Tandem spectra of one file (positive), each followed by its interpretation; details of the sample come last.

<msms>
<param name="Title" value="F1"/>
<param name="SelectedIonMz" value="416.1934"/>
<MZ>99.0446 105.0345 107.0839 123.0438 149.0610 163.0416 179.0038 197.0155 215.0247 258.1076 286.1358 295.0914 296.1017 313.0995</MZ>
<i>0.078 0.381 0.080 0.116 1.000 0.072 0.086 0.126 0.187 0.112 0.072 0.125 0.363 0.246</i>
<ann>"C5H7O2+" "C7H5O+" "" "C7H7O2+" "C9H9O2+" "C9H7O3+" "" "" "" "" "" "" "C10H18NO9+" ""</ann>
</msms>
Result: Best ion formula, uncertain: C19H30NO9+. (p = 0.73). Retention time: 270 s.

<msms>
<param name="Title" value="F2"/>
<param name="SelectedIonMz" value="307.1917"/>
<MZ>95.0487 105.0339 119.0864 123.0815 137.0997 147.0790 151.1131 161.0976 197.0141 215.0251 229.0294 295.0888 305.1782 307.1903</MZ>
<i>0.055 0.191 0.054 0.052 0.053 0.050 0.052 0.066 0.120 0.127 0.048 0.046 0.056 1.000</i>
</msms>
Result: Best ion formula, uncertain: C18H27O4+. A better scan would help confirm this. Retention time: 270 s.

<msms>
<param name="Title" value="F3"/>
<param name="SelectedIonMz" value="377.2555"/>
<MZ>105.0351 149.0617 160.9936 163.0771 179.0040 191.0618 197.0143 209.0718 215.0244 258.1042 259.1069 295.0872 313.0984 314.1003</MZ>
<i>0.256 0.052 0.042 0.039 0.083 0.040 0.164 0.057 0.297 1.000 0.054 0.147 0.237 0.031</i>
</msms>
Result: Best ion formula, uncertain: C19H37O7+. A better scan would help confirm this. Some main peaks are unassigned, so the spectrum may be mixed. Retention time: 270 s.

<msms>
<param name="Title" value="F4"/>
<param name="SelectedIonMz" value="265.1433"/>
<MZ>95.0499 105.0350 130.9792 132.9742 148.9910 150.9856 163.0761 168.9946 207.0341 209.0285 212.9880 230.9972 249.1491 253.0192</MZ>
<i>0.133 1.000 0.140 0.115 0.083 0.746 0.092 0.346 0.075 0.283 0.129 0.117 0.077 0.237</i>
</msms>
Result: Best ion formula, uncertain: C15H21O4+. Some main peaks are unassigned, so the spectrum may be mixed. Retention time: 271 s.

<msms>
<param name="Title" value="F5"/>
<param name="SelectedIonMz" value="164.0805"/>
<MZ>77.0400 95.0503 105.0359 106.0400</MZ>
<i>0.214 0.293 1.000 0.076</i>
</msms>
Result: Ion formula C10H11O2+; adduct and structure open. What was isolated is the M+1 isotope of that ion. (p = 0.92). Retention time: 271 s.

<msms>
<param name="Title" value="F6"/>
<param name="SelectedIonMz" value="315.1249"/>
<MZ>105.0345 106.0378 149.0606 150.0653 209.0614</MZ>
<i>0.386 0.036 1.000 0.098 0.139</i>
<ann>"C7H5O+" "" "C9H9O2+" "" "C14H9O2+"</ann>
</msms>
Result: Likely Diethylene glycol dibenzoate, O=C(OCCOCCOC(=O)c1ccccc1)c1ccccc1 or a close isomer (C18H18O5, [M+H]+). (p = 0.89). Retention time: 275 s.
Ranked candidates for C18H18O5 [M+H]+: Diethylene glycol dibenzoate, O=C(OCCOCCOC(=O)c1ccccc1)c1ccccc1, p=0.48; something else, p=0.52

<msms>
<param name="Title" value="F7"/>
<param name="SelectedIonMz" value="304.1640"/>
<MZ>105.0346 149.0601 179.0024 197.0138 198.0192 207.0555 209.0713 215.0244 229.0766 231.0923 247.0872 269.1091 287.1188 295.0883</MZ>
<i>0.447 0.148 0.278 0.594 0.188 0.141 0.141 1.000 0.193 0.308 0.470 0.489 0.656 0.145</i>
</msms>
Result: No confident match or formula. Retention time: 279 s.

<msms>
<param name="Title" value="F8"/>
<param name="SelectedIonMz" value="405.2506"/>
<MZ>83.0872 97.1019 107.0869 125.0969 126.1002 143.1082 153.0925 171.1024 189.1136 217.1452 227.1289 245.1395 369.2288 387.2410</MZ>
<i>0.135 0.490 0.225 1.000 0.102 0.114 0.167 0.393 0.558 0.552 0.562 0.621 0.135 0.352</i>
<ann>"C6H11+" "C7H13+" "C8H11+" "C8H13O+" "" "C8H15O2+" "C9H13O2+" "C9H15O3+" "C9H17O4+" "C11H21O4+" "C12H19O4+" "C12H21O5+" "C20H33O6+ loss of 2 H2O" "C20H35O7+ loss of H2O"</ann>
</msms>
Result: Best ion formula, uncertain: C20H37O8+. Retention time: 281 s.

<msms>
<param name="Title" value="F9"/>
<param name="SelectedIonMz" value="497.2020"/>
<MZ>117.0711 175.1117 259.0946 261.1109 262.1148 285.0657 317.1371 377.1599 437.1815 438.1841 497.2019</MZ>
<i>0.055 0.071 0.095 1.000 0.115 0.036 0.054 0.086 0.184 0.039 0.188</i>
<ann>"C9H9+" "" "C13H16NaO4+" "" "" "" "C16H22NaO5+" "" "C20H30NaO9+ loss of C2H4O2" "" "C22H34NaO11+ precursor"</ann>
</msms>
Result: Ion C22H34NaO11+, likely [M+Na]+ of C22H34O11; structure open. A better scan would help confirm this. (p = 0.88). Retention time: 285 s.

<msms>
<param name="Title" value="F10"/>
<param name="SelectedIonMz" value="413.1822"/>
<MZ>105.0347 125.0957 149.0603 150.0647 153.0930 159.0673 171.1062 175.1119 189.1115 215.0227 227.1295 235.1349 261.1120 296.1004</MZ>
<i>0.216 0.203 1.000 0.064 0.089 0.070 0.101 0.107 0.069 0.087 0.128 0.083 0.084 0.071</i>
<ann>"C7H5O+" "C8H13O+" "C9H9O2+" "" "C9H13O2+" "C7H11O4+" "" "C12H15O+" "C9H17O4+" "" "C12H19O4+" "C14H19O3+" "C15H17O4+" ""</ann>
</msms>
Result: Ion C20H29O9+, likely [M+H]+ of C20H28O9; structure open. A better scan would help confirm this. (p = 0.75). Retention time: 287 s.

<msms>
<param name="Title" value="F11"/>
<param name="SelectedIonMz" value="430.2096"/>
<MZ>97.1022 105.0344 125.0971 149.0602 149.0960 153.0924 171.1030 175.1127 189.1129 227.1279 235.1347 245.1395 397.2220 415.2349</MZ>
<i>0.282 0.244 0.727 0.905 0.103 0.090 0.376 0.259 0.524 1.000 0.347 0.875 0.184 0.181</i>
<ann>"C7H13+" "C7H5O+" "C8H13O+" "C9H9O2+" "C10H13O+" "C9H13O2+" "C9H15O3+" "C12H15O+" "C9H17O4+" "C12H19O4+" "C14H19O3+" "C12H21O5+" "" ""</ann>
</msms>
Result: Ion C20H32NO9+, likely [M+NH4]+ of C20H28O9; structure open. Class: Benzene and substituted derivatives. A better scan would help confirm this. (p = 0.89). Retention time: 287 s.

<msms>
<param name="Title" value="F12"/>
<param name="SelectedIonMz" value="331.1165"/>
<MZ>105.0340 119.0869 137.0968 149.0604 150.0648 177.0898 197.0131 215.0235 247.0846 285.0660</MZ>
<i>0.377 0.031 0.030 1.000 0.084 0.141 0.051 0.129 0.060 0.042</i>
<ann>"C7H5O+" "" "" "C9H9O2+" "" "C9H14NaO2+" "" "" "" ""</ann>
</msms>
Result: Ion C16H20NaO6+, likely [M+Na]+ of C16H20O6; structure open. (p = 0.80). Retention time: 288 s.
Ranked candidates for C16H20O6 [M+Na]+: 2-[2-(2-prop-2-enoyloxyethoxy)ethoxy]ethyl benzoate, C=CC(=O)OCCOCCOCCOC(=O)c1ccccc1, p=0.09; CCOC(=O)CC1(C2(c3ccccc3)OCCO2)OCCO1, p=0.08; something else, p=0.83

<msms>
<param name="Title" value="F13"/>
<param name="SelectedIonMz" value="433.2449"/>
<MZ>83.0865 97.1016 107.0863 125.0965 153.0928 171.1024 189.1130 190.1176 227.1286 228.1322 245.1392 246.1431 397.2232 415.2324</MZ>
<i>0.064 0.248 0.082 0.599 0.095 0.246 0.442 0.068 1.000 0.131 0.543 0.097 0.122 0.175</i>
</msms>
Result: Reads as magnesium adduct ion (MgC18H39N3O5S+). (p = 0.54). Retention time: 293 s.

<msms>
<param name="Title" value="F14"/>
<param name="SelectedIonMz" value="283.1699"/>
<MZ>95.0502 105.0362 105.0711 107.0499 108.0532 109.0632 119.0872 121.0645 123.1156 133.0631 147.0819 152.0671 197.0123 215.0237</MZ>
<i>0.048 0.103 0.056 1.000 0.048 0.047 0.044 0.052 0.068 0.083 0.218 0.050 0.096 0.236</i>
<ann>"C6H7O+" "" "C8H9+" "C7H7O+" "" "" "C9H11+" "C8H9O+" "" "" "C10H11O+" "" "" ""</ann>
</msms>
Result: Ion formula C19H23O2+; adduct and structure open. A better scan would help confirm this. (p = 0.98). Retention time: 293 s.

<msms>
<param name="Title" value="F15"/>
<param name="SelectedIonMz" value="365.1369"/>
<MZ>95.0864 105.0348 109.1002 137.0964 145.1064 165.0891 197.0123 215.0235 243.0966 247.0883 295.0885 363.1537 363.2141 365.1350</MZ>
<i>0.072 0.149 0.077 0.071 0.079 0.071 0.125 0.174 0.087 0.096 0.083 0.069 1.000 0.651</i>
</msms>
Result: Best ion formula, uncertain: C20H22NaO5+. A better scan would help confirm this. Retention time: 294 s.

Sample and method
Source: Homo sapiens
Mass spectrometer: maXis
Preparation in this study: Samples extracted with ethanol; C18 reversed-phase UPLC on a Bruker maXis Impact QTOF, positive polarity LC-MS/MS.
Method: C18 RP-UPLC maXis Impact positive mode
Material: oral cavity swab
Clinical group: healthy late preterm infant
